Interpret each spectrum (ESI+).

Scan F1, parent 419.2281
# ++++ (>50%)
129.018 [C5H5O4+]
# +++ (15-50%)
115.075 [C6H11O2+], 157.013 [C6H5O5+], 185.081 [C9H13O4+]
# ++ (4-15%)
111.008 [C5H3O3+], 139.003
# + (<4%)
213.076, 217.034, 243.086, 259.154
[M+H]+ of C20H34O9; a weak lead is CCCCOC(=O)COC(=O)CC(O)(CC(=O)OCCCC)C(=O)OCCCC or something close to it. Class: Carboxylic acids and derivatives. Retention 9.9 min.

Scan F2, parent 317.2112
# ++++ (>50%)
111.044 [C6H7O2+], 115.075 [C6H11O2+], 125.096 [C8H13O+], 169.104, 170.108, 216.113, 299.200 [C20H27O2+ (H2O lost)], 317.211 [C20H29O3+ (precursor)]
# +++ (15-50%)
81.070 [C6H9+], 95.086 [C7H11+], 97.101 [C7H13+], 107.086 [C8H11+], 109.101 [C8H13+], 129.055 [C6H9O3+], 143.070 [C7H11O3+], 161.081, 215.110, 233.139
Ion formula C20H29O3+; adduct and structure open. Retention 10.0 min.

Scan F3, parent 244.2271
# ++++ (>50%)
227.201 [C14H27O2+ (NH3 lost)], 244.227 [C14H30NO2+ (precursor)]
# +++ (15-50%)
95.086 [C7H11+], 109.101 [C8H13+], 226.217 [C14H28NO+ (H2O lost)]
# ++ (4-15%)
81.070 [C6H9+], 83.086 [C6H11+], 85.101 [C6H13+], 97.101 [C7H13+], 123.117 [C9H15+], 183.174 [C12H23O+ (C2H7NO lost)], 198.136, 226.131
# + (<4%)
124.120, 162.091, 191.179, 194.198, 227.143
Likely N-lauroylethanolamine, CCCCCCCCCCCC(=O)NCCO or a close isomer (C14H29NO2, [M+H]+). Class: Organonitrogen compounds. Retention 9.9 min.

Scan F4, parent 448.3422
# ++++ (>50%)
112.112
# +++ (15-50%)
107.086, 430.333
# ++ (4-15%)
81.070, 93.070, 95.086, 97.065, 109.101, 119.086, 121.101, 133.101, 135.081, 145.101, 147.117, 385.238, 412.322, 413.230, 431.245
Small ions: 147.117 C11H15+, 145.101 C11H13+, 135.081 C9H11O+, 133.101 C10H13+, 121.101 C9H13+, 119.086 C9H11+, 112.112 C7H14N+, 109.101 C8H13+, 107.086 C8H11+, 97.065 C6H9O+, 95.086 C7H11+, 93.070 C7H9+, 81.070 C6H9+. Retention 9.9 min.

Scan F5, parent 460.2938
# ++++ (>50%)
89.060 [C4H9O2+], 363.311 [C20H43O5+ (H3NO3S lost)]
# +++ (15-50%)
133.086 [C6H13O3+], 195.123 [C8H19O5+]
# ++ (4-15%)
85.101 [C6H13+], 107.070 [C4H11O3+], 119.085 [C9H11+], 151.097 [C6H15O4+], 177.112 [C8H17O4+], 257.248 [C16H33O2+]
# + (<4%)
81.070, 93.070, 95.086, 97.101, 98.096, 107.086, 109.101, 121.102
Likely CCCCCCCCCCCCOCCOCCOCCOCCOS(=O)(=O)O or a close isomer (C20H42O8S, [M+NH4]+). Class: Organic sulfuric acids and derivatives. Retention 10.0 min.
Structure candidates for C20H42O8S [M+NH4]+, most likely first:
  CCCCCCCCCCCCOCCOCCOCCOCCOS(=O)(=O)O (0.74)
  something else (0.26)

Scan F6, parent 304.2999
# ++++ (>50%)
304.300 [C21H38N+ (precursor)]
# +++ (15-50%)
91.054 [C7H7+], 212.237 [C14H30N+ (C7H8 lost)]
[M]+ of C21H38N: Benzododecinium, CCCCCCCCCCCC[N+](C)(C)Cc1ccccc1, or an isomer much like it. Class: Benzene and substituted derivatives. Retention 9.9 min.
Structure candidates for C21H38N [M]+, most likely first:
  Benzododecinium, CCCCCCCCCCCC[N+](C)(C)Cc1ccccc1 (0.97)
  something else (0.03)

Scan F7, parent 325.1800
# ++++ (>50%)
325.181 [C21H25O3+ (precursor)]
# ++ (4-15%)
95.086 [C7H11+], 109.101 [C8H13+], 209.096 [C15H13O+], 293.153
# + (<4%)
81.070 [C6H9+], 93.070 [C7H9+], 107.086 [C8H11+], 119.086 [C9H11+], 121.101 [C9H13+], 133.101 [C10H13+], 135.117 [C10H15+], 145.101 [C11H13+], 149.096 [C10H13O+], 159.117 [C12H15+], 265.158 [C19H21O+ (C2H4O2 lost)], 307.166, 308.194
Ion formula C21H25O3+; adduct and structure open. Retention 9.9 min.

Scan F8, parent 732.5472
# ++++ (>50%)
117.091 [C6H13O2+]
# +++ (15-50%)
115.075 [C6H11O2+], 175.133 [C9H19O3+], 233.175 [C12H25O4+]
# ++ (4-15%)
97.065 [C6H9O+], 99.081 [C6H11O+], 101.096 [C6H13O+]
# + (<4%)
81.070, 87.044, 95.049, 105.070, 107.086, 123.081, 135.102, 157.123, 159.139, 291.217, 447.346
Likely PPG (12), CC(O)COC(C)COC(C)COC(C)COC(C)COC(C)COC(C)COC(C)COC(C)COC(C)COC(C)COC(C)CO (C36H74O13, [M+NH4]+). Class: Organooxygen compounds. Retention 10.0 min.
Structure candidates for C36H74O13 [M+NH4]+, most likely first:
  PPG (12), CC(O)COC(C)COC(C)COC(C)COC(C)COC(C)COC(C)COC(C)COC(C)COC(C)COC(C)COC(C)CO (0.89)
  something else (0.11)

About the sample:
Source given for the study: environmental samples
MS platform: Q Exactive
Study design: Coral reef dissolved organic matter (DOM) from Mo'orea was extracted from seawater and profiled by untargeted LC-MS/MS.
Method: Q Exactive LC-MS/MS, PPL extract
Material: seawater DOM (PPL extract)
Setting: coral reef, Mo'orea
Project: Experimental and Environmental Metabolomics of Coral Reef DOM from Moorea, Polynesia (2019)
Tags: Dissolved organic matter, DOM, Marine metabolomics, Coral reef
